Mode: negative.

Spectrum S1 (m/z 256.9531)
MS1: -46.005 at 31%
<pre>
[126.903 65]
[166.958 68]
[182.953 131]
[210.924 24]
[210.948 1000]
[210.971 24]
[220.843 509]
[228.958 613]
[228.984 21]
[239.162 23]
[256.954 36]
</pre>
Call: Reads as inorganic or metal-containing ion. (p = 0.80). RT 53 s. Collision energy 25.

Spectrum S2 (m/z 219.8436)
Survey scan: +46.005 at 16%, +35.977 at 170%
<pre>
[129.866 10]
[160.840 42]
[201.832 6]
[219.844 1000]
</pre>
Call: Reads as inorganic or metal-containing ion. This scan alone may not settle the call. (p = 0.78). RT 53 s. Collision energy 25.

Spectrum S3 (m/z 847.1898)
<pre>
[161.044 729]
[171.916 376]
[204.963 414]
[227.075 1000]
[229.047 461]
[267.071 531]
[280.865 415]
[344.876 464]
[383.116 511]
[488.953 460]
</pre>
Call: Tentative composition C38H39O22-. (p = 0.83). RT 54 s. Collision energy 25.
Annotated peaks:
- 383.116 C14H23O12-
- 267.071 C9H15O9-
- 227.075 C7H15O8-
- 161.044 C6H9O5-

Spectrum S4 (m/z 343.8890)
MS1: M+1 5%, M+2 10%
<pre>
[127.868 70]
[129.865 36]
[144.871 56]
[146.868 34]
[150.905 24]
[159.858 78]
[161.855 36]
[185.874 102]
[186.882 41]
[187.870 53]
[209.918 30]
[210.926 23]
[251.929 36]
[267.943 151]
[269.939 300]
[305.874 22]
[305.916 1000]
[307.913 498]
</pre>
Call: Reads as inorganic or metal-containing ion. (p = 0.80). RT 55 s. Collision energy 25.

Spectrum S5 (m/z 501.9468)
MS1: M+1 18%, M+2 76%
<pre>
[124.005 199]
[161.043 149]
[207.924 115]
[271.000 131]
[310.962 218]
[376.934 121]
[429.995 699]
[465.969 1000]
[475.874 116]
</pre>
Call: Reads as inorganic or metal-containing ion. This scan alone may not settle the call. (p = 0.78). RT 56 s. Collision energy 25.

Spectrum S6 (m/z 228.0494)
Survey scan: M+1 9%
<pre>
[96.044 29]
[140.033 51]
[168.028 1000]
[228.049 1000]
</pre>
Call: The ion is C9H10NO6-. This scan alone may not settle the call. (p = 0.95). RT 57 s. Collision energy 25.
Annotated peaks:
- 228.049 precursor
- 168.028 C7H6NO4- (C2H4O2 lost)
- 140.033 C6H6NO3- (C3H4O3 lost)

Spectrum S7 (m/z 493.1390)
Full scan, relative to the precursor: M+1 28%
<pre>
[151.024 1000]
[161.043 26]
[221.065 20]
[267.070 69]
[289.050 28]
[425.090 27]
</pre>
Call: Tentative composition C17H25N4O13-. (p = 0.52). RT 59 s. Collision energy 25.

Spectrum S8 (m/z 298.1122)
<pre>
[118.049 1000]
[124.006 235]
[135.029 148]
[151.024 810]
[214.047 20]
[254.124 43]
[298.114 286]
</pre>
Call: The ion is C10H20NO9-. This scan alone may not settle the call. (p = 0.95). RT 60 s. Collision energy 25.
Structure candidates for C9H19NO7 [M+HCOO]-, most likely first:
- CC(O)C(N)C(=O)OCC(O)C(O)C(O)CO (in silico), p=0.14
- not listed, p=0.86
Annotated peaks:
- 298.114 precursor
- 151.024 C4H7O6-
- 135.029 C4H7O5-
- 118.049 C4H8NO3-

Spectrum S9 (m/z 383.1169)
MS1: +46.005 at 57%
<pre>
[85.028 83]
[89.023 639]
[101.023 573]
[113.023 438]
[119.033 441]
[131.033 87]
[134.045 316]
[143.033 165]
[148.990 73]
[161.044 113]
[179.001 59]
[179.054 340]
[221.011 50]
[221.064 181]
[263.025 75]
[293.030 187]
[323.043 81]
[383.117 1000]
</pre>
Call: C14H23O12-; most likely C14H24O12 as [M-H]-. No structure assigned. (p = 0.78). RT 60 s. Collision energy 25.
Structure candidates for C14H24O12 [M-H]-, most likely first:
- O=C(O)CC1OC(CO)C(OC2OC(CO)C(O)C(O)C2O)C(O)C1O, p=0.09
- 1-O-acetylmaltose, CC(=O)OC1OC(CO)C(OC2OC(CO)C(O)C(O)C2O)C(O)C1O, p=0.04
- not listed, p=0.87
Annotated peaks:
- 383.117 precursor
- 221.064 C8H13O7-
- 179.054 C6H11O6-
- 161.044 C6H9O5-
- 143.033 C6H7O4-
- 131.033 C5H7O4-
- 119.033 C4H7O4-
- 113.023 C5H5O3-
- 101.023 C4H5O3-
- 85.028 C4H5O2-

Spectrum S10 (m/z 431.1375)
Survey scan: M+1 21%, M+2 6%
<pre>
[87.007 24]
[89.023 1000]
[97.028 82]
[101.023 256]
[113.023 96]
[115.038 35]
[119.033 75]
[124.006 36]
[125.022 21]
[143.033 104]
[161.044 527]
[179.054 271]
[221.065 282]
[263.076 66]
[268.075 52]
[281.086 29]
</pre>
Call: Tentative composition C15H27O14-. Some main peaks are unassigned, so the spectrum may be mixed. RT 61 s. Collision energy 25.

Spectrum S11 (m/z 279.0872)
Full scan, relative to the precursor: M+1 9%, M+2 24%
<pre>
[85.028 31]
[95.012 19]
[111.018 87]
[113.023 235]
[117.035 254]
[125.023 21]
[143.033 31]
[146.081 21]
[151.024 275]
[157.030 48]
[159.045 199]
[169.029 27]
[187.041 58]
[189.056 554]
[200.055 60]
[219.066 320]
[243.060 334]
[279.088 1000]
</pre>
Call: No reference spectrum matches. No formula scored well. Precursor loses C2H4O2 to 219.066, C6H10O5 to 117.035. RT 62 s. Collision energy 25.

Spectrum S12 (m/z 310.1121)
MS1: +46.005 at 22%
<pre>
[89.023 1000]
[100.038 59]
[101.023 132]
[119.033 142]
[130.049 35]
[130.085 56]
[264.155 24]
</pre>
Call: Tentative composition C11H20NO9-. Some main peaks are unassigned, so the spectrum may be mixed. RT 62 s. Collision energy 25.

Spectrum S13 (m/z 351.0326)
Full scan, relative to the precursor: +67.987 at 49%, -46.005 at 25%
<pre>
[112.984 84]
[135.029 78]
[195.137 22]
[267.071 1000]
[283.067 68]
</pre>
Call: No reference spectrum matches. Ranked ion formulas (unconfirmed): C16H10ClF2N2O3- (score 0.30, explains 64%). RT 63 s. Collision energy 25.

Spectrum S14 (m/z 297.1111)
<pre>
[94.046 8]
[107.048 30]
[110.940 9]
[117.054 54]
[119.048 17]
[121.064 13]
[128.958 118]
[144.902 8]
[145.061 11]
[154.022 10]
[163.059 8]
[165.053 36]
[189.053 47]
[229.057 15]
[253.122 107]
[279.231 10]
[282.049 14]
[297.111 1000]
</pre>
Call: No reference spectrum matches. No formula scored well. Precursor loses CO2 to 253.122. RT 63 s. Collision energy 25.

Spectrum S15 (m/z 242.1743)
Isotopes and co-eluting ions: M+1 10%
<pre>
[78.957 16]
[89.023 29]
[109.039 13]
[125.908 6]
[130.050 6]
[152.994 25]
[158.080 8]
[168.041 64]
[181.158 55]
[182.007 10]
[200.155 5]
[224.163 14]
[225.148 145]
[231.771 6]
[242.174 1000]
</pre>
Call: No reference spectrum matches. No formula scored well. Precursor loses NH3 to 225.148. RT 64 s. Collision energy 25.

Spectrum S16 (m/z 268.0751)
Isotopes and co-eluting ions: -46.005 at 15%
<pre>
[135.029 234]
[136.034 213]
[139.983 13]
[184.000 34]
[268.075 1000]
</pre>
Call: The ion is C10H11N4O5-. The selected precursor is its M+1 isotope peak. RT 64 s. Collision energy 25.

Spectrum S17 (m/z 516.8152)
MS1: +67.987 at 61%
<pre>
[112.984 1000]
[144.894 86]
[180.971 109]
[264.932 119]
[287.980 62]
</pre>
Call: Reads as inorganic or metal-containing ion. (p = 0.80). RT 65 s. Collision energy 25.

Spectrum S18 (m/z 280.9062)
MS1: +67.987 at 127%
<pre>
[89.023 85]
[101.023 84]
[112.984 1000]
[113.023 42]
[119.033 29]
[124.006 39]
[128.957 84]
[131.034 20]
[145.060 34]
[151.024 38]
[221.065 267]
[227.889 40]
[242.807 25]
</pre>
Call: Reads as inorganic or metal-containing ion. This scan alone may not settle the call. (p = 0.78). RT 65 s. Collision energy 25.

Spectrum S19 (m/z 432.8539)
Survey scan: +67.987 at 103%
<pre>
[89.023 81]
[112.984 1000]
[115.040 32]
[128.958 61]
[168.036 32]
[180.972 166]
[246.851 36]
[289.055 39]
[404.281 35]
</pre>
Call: Reads as inorganic or metal-containing ion. (p = 0.80). RT 66 s. Collision energy 25.

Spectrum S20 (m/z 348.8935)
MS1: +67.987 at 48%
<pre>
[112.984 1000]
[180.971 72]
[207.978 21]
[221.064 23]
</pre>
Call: Probably not a sample metabolite as such: salt cluster ion, C5H3O8F3NaK2-. This scan alone may not settle the call. (p = 0.90). RT 66 s. Collision energy 25.

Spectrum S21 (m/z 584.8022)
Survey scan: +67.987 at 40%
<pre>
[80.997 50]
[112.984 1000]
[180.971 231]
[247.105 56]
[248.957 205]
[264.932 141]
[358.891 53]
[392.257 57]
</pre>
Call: Reads as inorganic or metal-containing ion. (p = 0.80). RT 66 s. Collision energy 25.

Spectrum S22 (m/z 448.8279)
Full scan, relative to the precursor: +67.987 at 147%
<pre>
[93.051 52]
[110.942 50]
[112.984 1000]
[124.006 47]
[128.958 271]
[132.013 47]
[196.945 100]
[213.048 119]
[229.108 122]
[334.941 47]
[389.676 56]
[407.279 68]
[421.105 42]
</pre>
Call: Reads as inorganic or metal-containing ion. (p = 0.80). RT 67 s. Collision energy 25.

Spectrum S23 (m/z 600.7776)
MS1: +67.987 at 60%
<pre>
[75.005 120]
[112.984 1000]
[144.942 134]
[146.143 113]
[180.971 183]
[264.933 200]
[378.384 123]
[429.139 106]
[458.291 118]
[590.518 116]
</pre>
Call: Reads as inorganic or metal-containing ion. (p = 0.65). RT 67 s. Collision energy 25.

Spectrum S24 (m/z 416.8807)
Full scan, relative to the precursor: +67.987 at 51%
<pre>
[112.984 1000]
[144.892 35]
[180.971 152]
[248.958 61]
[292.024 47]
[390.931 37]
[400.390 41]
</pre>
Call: Probably not a sample metabolite as such: salt cluster ion, C6H6O12Na3K2-. (p = 0.88). RT 68 s. Collision energy 25.

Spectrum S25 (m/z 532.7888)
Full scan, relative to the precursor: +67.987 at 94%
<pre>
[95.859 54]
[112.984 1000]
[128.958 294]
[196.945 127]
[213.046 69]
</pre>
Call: Reads as inorganic or metal-containing ion. (p = 0.80). RT 70 s. Collision energy 25.

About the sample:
Mass spectrometer: Thermo Q Exactive Plus Orbitrap
Preparation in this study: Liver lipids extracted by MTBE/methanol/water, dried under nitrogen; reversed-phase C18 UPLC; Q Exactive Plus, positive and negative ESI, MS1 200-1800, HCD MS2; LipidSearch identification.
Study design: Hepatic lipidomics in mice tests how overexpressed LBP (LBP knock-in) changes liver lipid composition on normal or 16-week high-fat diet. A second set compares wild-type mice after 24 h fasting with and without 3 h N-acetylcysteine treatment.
Method: negative mode, reversed phase C18
Run type: pooled QC
Sample: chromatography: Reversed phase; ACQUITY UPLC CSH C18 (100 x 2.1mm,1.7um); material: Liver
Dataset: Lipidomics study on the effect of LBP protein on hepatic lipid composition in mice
